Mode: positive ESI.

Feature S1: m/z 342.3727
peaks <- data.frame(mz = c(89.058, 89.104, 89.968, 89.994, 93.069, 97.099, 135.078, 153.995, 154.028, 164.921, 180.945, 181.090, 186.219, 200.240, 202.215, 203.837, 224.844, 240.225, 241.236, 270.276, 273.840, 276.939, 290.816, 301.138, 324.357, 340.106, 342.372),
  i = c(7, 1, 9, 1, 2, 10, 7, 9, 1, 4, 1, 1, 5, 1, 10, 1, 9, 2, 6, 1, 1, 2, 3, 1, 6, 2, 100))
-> Tentative composition C22H48NO+. Observed at 17.2 min.

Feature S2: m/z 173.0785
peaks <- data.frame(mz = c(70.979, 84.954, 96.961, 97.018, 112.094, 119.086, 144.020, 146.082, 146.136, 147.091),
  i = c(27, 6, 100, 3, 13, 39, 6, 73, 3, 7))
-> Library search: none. No confident formula. Observed at 17.4 min.

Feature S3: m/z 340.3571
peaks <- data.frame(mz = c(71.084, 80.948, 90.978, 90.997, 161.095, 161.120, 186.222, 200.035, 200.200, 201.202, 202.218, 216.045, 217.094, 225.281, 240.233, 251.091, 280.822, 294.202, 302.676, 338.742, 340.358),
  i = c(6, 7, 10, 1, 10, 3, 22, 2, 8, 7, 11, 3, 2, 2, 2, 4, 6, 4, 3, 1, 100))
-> Tentative composition C22H46NO+. Observed at 17.2 min.

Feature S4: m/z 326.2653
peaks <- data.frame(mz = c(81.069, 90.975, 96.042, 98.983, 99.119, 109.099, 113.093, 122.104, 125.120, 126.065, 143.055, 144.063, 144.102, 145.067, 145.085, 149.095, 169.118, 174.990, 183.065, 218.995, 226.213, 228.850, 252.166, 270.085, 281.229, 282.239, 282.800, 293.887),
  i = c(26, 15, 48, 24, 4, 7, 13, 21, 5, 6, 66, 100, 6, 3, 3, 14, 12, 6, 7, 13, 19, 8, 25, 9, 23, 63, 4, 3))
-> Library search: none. No confident formula. Fragments with one fitting formula: 81.069 C6H9+. Observed at 17.3 min.

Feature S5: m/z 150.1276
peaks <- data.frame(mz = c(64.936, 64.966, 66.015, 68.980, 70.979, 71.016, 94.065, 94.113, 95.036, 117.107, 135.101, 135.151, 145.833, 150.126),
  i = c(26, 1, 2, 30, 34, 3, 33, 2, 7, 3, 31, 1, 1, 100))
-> Tentative composition C10H16N+. Observed at 17.2 min.

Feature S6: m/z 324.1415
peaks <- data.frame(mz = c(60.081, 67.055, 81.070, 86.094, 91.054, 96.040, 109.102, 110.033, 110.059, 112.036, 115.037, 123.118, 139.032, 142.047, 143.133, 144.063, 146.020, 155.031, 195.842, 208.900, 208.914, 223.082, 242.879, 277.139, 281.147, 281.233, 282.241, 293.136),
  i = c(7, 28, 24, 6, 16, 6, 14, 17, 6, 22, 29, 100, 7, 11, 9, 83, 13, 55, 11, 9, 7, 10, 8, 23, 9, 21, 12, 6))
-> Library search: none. No confident formula. Fragments with one fitting formula: 123.118 C9H15+, 91.054 C7H7+, 81.070 C6H9+, 67.055 C5H7+, 60.081 C3H10N+. Commonly read as 91.054 (benzyl or tropylium), though other structures fit. Observed at 17.3 min.

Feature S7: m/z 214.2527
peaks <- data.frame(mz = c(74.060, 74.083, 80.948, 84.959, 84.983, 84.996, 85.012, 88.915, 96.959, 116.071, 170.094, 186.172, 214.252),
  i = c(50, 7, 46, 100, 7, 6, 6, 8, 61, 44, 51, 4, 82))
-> Ion formula C14H32N+; adduct and structure open. Some main peaks are unassigned, so the spectrum may be mixed. Observed at 17.2 min.

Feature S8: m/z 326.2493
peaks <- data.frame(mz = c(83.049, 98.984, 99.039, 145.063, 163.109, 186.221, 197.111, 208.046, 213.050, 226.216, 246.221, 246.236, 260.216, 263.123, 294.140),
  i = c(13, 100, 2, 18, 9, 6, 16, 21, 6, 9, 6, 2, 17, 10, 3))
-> Tentative composition C22H32NO+. Possibly formed in the source. Some main peaks are unassigned, so the spectrum may be mixed. Observed at 17.2 min.

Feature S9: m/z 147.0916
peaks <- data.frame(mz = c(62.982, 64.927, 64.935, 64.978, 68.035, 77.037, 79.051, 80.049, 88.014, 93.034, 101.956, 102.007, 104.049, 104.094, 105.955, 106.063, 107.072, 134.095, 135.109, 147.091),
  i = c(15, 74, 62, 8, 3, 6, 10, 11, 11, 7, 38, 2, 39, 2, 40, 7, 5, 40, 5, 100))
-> Tentative composition C9H11N2+. A better scan would help confirm this. Some main peaks are unassigned, so the spectrum may be mixed. Observed at 17.2 min.

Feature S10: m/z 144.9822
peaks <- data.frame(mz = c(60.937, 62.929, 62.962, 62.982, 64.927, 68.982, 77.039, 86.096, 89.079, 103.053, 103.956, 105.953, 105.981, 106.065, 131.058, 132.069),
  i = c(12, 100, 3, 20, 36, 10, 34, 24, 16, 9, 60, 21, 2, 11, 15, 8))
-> Reads as inorganic or metal-containing ion. Observed at 17.3 min.

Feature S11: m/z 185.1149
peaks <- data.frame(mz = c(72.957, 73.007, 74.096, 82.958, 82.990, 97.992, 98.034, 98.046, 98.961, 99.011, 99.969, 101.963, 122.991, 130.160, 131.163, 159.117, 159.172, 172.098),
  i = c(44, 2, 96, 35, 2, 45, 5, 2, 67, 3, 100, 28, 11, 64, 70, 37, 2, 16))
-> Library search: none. No confident formula. Fragments with one fitting formula: 74.096 C4H12N+. Observed at 17.1 min.

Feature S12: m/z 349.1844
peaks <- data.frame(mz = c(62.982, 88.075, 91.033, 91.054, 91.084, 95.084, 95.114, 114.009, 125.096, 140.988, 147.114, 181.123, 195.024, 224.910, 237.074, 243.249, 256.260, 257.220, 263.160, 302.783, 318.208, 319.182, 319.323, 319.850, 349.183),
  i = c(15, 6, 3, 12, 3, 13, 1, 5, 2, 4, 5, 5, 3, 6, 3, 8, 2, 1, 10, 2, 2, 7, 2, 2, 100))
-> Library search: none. No confident formula. Fragments with one fitting formula: 91.054 C7H7+, 88.075 C4H10NO+. Commonly read as 91.054 (benzyl or tropylium), though other structures fit. Observed at 17.2 min.

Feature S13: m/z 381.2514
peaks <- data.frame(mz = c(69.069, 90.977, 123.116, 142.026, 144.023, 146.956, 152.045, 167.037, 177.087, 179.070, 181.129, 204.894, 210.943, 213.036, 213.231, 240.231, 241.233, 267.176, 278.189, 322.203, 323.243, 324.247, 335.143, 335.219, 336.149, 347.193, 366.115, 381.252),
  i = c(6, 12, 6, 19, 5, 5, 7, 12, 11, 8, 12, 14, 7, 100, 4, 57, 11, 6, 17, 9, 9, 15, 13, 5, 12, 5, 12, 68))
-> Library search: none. No confident formula. Fragments with one fitting formula: 152.045 C6H6N3O2+, 69.069 C5H9+. Observed at 17.3 min.

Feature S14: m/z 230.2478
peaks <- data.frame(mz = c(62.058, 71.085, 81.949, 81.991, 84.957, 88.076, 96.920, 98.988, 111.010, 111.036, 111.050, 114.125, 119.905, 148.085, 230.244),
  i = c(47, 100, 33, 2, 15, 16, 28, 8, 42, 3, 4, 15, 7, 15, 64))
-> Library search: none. No confident formula. Fragments with one fitting formula: 88.076 C4H10NO+, 71.085 C5H11+. Observed at 17.1 min.

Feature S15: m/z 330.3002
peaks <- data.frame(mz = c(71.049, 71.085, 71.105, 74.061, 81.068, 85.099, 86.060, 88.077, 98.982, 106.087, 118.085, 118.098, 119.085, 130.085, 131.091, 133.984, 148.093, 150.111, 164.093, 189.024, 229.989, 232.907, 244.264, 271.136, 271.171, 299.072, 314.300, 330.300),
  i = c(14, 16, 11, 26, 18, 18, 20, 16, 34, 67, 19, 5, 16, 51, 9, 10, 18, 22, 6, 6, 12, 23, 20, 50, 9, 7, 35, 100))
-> Ion formula C19H40NO3+; adduct and structure open. Observed at 17.1 min.

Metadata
Species: Homo sapiens
Acquired on: 6540 Q-TOF LC/MS
Treatment: unstimulated control
Time: 16 h
Material: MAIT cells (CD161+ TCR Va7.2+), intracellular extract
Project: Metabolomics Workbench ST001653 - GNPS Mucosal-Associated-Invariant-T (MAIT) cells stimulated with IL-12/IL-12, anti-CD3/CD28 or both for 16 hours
